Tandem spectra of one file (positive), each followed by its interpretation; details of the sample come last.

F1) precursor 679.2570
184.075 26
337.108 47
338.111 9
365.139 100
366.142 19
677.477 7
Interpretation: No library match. Ranked ion formulas (unconfirmed): C40H39O10+ 0.19. RT = 9.3 min

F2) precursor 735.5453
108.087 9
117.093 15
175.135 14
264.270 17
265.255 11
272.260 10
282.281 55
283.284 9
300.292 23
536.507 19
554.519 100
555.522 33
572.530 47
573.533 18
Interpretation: Tentative composition C42H76N2O6P+. A better scan would help confirm this. RT = 9.4 min

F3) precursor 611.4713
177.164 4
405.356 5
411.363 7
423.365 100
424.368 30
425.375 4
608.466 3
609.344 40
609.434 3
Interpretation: Fragments: 423.365 C30H47O+, 411.363 C29H47O+. C39H63O5+; most likely C39H62O5 as [M+H]+. No structure assigned. RT = 9.7 min

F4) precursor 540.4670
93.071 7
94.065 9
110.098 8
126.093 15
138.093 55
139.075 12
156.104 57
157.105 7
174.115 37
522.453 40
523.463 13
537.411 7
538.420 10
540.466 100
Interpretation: Likely the lipid Cer 32:2;O4 (C32H61NO5, [M+H]+). RT = 9.4 min

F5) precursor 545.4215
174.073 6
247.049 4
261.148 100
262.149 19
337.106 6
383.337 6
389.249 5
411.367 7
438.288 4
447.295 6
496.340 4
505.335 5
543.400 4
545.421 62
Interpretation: Tentative composition C32H58NaO5+. A better scan would help confirm this. RT = 9.9 min

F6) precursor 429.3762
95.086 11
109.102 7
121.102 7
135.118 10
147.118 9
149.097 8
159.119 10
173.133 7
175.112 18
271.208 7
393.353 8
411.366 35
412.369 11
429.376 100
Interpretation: Peaks explained: 411.366 C29H47O+, 175.112 C12H15O+, 135.118 C10H15+, 95.086 C7H11+. Tentatively CCC(CCC(C)C1CCC2C3C(=O)C=C4CC(O)CCC4(C)C3CCC12C)C(C)C or a related isomer (C29H48O2, [M+H]+). Class: Steroids and steroid derivatives. RT = 9.4 min.
Candidates for C29H48O2 [M+H]+, with the chance of each: CCC(CCC(C)C1CCC2C3C(=O)C=C4CC(O)CCC4(C)C3CCC12C)C(C)C (0.24) | 6alpha-hydroxystigmast-4-en-3-one, CCC(CCC(C)C1CCC2C3CC(O)C4=CC(=O)CCC4(C)C3CCC12C)C(C)C (0.10) | CCC(CCC(C)C1CCC2C3C(C=O)=C4CC(O)CCC4(C)C3CCC12C)C(C)C (0.05) | none of these (0.61)

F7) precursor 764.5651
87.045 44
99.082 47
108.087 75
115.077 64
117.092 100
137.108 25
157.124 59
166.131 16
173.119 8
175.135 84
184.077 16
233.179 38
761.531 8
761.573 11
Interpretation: Likely the lipid PC O-36:6 (C44H78NO7P, [M+H]+). A better scan would help confirm this. RT = 9.7 min

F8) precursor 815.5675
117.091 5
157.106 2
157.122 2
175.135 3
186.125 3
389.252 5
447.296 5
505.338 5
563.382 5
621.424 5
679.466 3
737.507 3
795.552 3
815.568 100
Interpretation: Tentative composition C46H81NaO8P+. This ion alone may not settle the call. RT = 9.9 min

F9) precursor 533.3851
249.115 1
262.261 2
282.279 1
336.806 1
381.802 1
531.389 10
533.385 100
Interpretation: Tentative composition C30H54NaO6+. This ion alone may not settle the call. RT = 9.5 min

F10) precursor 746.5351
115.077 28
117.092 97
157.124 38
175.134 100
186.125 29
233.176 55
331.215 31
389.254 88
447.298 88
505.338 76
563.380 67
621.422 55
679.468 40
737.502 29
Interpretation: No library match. No confident formula. RT = 9.4 min

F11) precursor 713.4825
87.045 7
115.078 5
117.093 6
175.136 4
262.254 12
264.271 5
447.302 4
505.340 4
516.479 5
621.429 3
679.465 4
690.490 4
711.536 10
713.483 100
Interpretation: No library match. No confident formula. By mass alone: 87.045 C4H7O2+. RT = 9.4 min

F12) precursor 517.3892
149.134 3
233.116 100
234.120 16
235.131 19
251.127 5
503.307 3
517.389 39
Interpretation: C30H54NaO5+; most likely C30H54O5 as [M+Na]+. No structure assigned. A better scan would help confirm this. RT = 9.7 min

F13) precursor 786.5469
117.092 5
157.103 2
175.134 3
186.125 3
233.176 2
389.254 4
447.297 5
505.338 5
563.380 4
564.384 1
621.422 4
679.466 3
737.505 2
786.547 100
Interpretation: Tentative composition C44H78NNaO7P+. This ion alone may not settle the call. RT = 9.6 min

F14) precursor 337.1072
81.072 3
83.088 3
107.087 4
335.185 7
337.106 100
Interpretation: Tentative composition C18H18NaO5+. A better scan would help confirm this. RT = 9.7 min

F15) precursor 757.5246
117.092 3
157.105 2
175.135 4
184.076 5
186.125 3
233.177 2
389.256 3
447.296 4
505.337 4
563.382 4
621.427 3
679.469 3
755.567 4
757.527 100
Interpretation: Tentative composition C42H75N2NaO6P+. This ion alone may not settle the call. RT = 9.4 min

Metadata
Species: Homo sapiens
MS platform: maXis
Preparation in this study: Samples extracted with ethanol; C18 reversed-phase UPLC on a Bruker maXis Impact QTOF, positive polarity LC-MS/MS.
Method: C18 RP-UPLC maXis Impact positive mode
Clinical group: healthy late preterm infant
Material: feces
